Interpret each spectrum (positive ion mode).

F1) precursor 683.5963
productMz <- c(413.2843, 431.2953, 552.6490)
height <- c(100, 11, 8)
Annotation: Ion formula probably C42H83O4S+. A better scan would help confirm this. Much of the strong signal is not assigned to this ion. Retention time: 70.4 min.

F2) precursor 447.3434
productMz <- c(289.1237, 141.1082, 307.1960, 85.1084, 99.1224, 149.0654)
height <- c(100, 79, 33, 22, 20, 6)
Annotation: Ion formula probably C28H47O4+. A better scan would help confirm this. Much of the strong signal is not assigned to this ion. Retention time: 70.6 min.

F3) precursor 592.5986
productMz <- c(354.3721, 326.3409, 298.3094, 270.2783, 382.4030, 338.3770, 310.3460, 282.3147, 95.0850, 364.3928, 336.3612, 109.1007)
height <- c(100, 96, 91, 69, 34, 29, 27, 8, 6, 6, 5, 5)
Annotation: Ion formula probably C39H78NO2+. Retention time: 70.7 min.
Assigned peaks: m/z 382.4030 C25H52NO+ | m/z 364.3928 C25H50N+ | m/z 354.3721 C23H48NO+ | m/z 338.3770 C23H48N+ | m/z 336.3612 C23H46N+ | m/z 326.3409 C21H44NO+ | m/z 310.3460 C21H44N+ | m/z 298.3094 C19H40NO+ | m/z 282.3147 C19H40N+ | m/z 270.2783 C17H36NO+ | m/z 109.1007 C8H13+ | m/z 95.0850 C7H11+

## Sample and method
Source: Homo sapiens
MS platform: LTQ Orbitrap Velos
Time: 48 h
Extract: MPLEx chloroform phase (lipids)
Treatment: mock infection
Material: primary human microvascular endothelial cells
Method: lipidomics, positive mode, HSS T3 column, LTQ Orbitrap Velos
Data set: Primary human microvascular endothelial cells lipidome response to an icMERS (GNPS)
Keywords: omics, lipidomics, MERS-CoV
